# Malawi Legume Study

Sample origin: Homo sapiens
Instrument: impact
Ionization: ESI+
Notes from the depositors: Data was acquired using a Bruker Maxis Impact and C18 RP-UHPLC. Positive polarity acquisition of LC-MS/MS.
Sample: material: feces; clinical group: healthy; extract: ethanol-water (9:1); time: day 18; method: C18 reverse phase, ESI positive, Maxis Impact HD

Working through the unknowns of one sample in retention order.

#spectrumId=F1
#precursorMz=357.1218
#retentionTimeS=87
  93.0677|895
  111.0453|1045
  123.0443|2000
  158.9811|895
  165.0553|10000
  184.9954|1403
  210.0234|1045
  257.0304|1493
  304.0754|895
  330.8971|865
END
Candidate ion formulas, none certain: C15H22N2O6P+ (score 0.16, explains 63%). Fragments with one fitting formula: 111.0453 C6H7O2+.

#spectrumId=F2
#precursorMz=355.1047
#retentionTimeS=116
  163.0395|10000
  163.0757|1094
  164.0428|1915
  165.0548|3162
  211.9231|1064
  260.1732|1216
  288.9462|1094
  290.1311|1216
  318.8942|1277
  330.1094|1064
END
Best ion formula, uncertain: C16H19O9+.
Peak assignments: m/z 165.0548 C9H9O3+ loss of C7H10O6; m/z 163.0757 C10H11O2+ loss of C6H8O7; m/z 163.0395 C9H7O3+ loss of C7H12O6

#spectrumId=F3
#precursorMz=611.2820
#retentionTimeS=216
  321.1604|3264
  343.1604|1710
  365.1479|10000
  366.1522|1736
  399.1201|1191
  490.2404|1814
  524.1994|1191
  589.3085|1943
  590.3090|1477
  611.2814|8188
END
Ion C33H40N4NaO6+, likely [M+Na]+ of C33H40N4O6; structure open. Class: Tetrapyrroles and derivatives. This ion alone may not settle the call.

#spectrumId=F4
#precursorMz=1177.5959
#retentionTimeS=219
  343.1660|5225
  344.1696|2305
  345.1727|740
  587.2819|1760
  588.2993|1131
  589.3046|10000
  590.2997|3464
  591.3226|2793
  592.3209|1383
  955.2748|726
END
Composition C66H81N8O12+; not identified further. This ion alone may not settle the call. Some main peaks are unassigned, so the spectrum may be mixed.

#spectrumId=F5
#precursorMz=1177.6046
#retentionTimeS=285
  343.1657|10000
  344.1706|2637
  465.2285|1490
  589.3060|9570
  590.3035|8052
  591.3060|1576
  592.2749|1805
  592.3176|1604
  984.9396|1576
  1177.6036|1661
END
Composition C66H81N8O12+; not identified further. This ion alone may not settle the call.

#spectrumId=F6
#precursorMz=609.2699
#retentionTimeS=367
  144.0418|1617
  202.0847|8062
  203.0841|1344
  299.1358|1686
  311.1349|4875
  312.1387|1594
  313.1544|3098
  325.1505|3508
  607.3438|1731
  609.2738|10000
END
Best ion formula, uncertain: C33H38N4NaO6+. This ion alone may not settle the call.
Peak assignments: m/z 609.2738 C33H38N4NaO6+ (precursor); m/z 202.0847 C10H13NNaO2+; m/z 144.0418 C7H7NNaO+

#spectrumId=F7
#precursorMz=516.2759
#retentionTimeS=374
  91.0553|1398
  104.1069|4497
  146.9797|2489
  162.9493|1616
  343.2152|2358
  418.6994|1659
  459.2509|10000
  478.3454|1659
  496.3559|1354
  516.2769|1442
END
Fragments with one fitting formula: 104.1069 C5H14NO+, 91.0553 C7H7+. Possible markers: 104.1069 (choline).
